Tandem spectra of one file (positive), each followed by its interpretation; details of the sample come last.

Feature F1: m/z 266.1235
248.1129 100 C10H18NO6+ (H2O lost)
230.1024 25 C10H16NO5+ (2 H2O lost)
98.0600 19 C5H8NO+ (C5H12O6 lost)
116.0706 17 C5H10NO2+ (C5H10O5 lost)
266.1240 15 precursor
182.0811 14 C9H12NO3+ (CH8O4 lost)
87.0441 12 C4H7O2+ (C6H13NO5 lost)
144.0476 10
123.0552 10
86.0600 10 C4H8NO+ (C6H12O6 lost)
104.1070 9 C5H14NO+ (C5H6O6 lost)
104.0705 8 C4H10NO2+ (C6H10O5 lost)
97.0284 7 C5H5O2+ (C5H15NO5 lost)
194.0811 6 C10H12NO3+ (H8O4 lost)
128.0706 6 C6H10NO2+ (C4H10O5 lost)
212.0917 5 C10H14NO4+ (3 H2O lost)
85.0284 3
69.0339 3
172.9526 3
127.0388 3
Annotation?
[M+H]+ of C10H19NO7; a weak lead is 1-[(3-carboxypropyl)amino]-1-deoxy-fructofuranose, O=C(O)CCCNCC1(O)OC(CO)C(O)C1O or something close to it. Class: Carboxylic acids and derivatives. Eluted at 21 s.
Chance of each structure for C10H19NO7 [M+H]+: 1-[(3-carboxypropyl)amino]-1-deoxy-fructofuranose, O=C(O)CCCNCC1(O)OC(CO)C(O)C1O (0.37); O=C(O)CCCNCC1(O)OCC(O)C(O)C1O (0.03); none of these (0.60)

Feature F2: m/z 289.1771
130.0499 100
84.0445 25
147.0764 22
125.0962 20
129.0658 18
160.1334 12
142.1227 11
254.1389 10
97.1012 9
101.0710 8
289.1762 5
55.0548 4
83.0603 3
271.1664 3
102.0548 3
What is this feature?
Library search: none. Formula: undetermined. Fragments with one fitting formula: 160.1334 C8H18NO2+, 147.0764 C5H11N2O3+, 142.1227 C8H16NO+, 130.0499 C5H8NO3+, 129.0658 C5H9N2O2+, 125.0962 C8H13O+, 101.0710 C4H9N2O+, 97.1012 C7H13+, 84.0445 C4H6NO+. Eluted at 152 s.

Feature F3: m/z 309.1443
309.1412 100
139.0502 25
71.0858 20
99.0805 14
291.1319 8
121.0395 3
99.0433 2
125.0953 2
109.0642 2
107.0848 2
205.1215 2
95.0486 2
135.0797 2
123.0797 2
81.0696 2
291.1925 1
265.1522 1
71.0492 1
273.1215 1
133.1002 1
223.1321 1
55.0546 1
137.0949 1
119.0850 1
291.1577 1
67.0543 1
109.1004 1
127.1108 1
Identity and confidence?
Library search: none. Candidate ion formulas, none certain: C15H21N2O5+ (47% of fragment height). The first would be C15H20N2O5 as [M+H]+. Under C15H21N2O5+: main product ions: 223.1321 C13H19O3+, 205.1215 C13H17O2+, 139.0502 C6H7N2O2+, 135.0797 C9H11O+, 127.1108 C8H15O+, 125.0953 C8H13O+, 123.0797 C8H11O+, 121.0395 C6H5N2O+, 119.0850 C9H11+, 109.1004 C8H13+, 109.0642 C7H9O+, 107.0848 C8H11+, 99.0805 C6H11O+, 99.0433 C5H7O2+, 95.0486 C6H7O+, 81.0696 C6H9+, 71.0858 C5H11+, 71.0492 C4H7O+, 67.0543 C5H7+, 55.0546 C4H7+. Eluted at 170 s.

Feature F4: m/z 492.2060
145.0860 100 C7H13O3+
127.0753 18 C7H11O2+
71.0495 15 C4H7O+
124.0392 12
268.0829 9
295.1349 6
125.9936 6
229.8797 5
Best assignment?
Likely formula C21H30O12 ([M+NH4]+, ion C21H34NO12+). A better scan would help confirm this. Eluted at 179 s.

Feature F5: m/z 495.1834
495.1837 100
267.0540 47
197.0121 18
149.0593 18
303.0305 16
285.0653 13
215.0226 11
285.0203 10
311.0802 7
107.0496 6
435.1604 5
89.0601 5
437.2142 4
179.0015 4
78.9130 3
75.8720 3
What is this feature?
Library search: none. Formula: undetermined. Fragments with one fitting formula: 107.0496 C7H7O+, 89.0601 C4H9O2+. Eluted at 184 s.

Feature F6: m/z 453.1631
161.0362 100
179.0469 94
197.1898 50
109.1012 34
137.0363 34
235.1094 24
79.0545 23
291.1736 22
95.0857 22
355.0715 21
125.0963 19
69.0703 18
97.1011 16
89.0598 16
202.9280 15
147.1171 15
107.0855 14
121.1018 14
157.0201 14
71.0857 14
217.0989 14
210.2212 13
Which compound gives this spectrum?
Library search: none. Formula: undetermined. Fragments with one fitting formula: 147.1171 C11H15+, 125.0963 C8H13O+, 109.1012 C8H13+, 107.0855 C8H11+, 97.1011 C7H13+, 95.0857 C7H11+, 89.0598 C4H9O2+, 79.0545 C6H7+, 71.0857 C5H11+, 69.0703 C5H9+. Eluted at 281 s.

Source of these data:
Sample origin: Homo sapiens
Instrument: Q Exactive
Study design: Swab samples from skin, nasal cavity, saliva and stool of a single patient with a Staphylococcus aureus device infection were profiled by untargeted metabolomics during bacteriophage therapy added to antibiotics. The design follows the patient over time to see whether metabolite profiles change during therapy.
Clinical group: Staphylococcus aureus device infection
Time: day 8
Method: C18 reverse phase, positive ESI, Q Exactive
Material: skin swab
Treatment: bacteriophage therapy with antibiotics
Extract: ethanol-water (1:1)
Dataset: Bacteriophage
Accession: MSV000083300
